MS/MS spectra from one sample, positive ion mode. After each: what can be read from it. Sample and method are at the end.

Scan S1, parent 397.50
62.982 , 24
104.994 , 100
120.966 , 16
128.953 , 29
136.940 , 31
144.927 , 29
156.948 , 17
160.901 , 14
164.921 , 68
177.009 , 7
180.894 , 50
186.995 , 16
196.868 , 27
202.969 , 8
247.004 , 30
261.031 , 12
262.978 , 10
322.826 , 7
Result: Likely inorganic or metal-containing ion. Estimated probability 0.80. It comes off at 241 s.

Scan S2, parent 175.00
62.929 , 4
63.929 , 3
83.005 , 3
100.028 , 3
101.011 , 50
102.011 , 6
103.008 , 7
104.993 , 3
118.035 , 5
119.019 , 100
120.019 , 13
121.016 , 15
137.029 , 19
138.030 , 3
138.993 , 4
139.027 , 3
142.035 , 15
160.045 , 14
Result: Likely inorganic or metal-containing ion. A better scan would help confirm this. Estimated probability 0.78. It comes off at 242 s.

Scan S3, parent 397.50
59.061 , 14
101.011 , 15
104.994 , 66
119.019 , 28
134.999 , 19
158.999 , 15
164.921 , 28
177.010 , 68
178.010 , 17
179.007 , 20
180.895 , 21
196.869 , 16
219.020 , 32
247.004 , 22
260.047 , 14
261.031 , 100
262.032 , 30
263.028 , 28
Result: Likely inorganic or metal-containing ion. A better scan would help confirm this. Estimated probability 0.78. It comes off at 244 s.

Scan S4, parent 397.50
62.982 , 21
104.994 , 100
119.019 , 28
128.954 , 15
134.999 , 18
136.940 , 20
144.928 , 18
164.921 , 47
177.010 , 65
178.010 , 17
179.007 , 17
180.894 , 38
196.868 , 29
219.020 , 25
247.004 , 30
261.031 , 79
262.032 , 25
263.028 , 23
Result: Likely inorganic or metal-containing ion. A better scan would help confirm this. Estimated probability 0.78. It comes off at 243 s.

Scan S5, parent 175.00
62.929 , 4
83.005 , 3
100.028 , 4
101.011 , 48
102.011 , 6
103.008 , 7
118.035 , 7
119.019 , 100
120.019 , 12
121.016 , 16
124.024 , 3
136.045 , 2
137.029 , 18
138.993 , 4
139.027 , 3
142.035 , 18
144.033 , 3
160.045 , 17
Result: Likely inorganic or metal-containing ion. A better scan would help confirm this. Estimated probability 0.78. It comes off at 243 s.

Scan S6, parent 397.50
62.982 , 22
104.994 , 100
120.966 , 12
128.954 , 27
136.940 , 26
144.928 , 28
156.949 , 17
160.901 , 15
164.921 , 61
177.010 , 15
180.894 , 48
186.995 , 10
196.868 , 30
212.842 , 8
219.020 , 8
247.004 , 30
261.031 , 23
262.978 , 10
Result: Likely inorganic or metal-containing ion. Estimated probability 0.80. It comes off at 242 s.

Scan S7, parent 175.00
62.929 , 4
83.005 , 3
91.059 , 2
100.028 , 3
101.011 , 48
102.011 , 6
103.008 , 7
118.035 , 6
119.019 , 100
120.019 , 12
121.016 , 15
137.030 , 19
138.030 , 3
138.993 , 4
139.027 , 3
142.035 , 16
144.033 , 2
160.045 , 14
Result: Likely inorganic or metal-containing ion. A better scan would help confirm this. Estimated probability 0.78. It comes off at 242 s.

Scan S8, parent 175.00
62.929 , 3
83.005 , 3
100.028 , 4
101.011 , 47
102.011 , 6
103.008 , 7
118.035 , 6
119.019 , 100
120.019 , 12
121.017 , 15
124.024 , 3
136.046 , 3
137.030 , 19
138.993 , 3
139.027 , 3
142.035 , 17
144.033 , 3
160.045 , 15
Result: Likely inorganic or metal-containing ion. A better scan would help confirm this. Estimated probability 0.78. It comes off at 243 s.

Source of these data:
Study organism: Air samples (PM2.5)
Instrument: Q Exactive HF-X
Preparation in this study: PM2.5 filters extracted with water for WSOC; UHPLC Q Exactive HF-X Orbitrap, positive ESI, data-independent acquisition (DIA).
Material: PM2.5 air particulate
Extract: water (water-soluble organic compounds)
Study: MCOH LC-Orbitrap HRMS ESI+ WSOC Dataset
Keywords: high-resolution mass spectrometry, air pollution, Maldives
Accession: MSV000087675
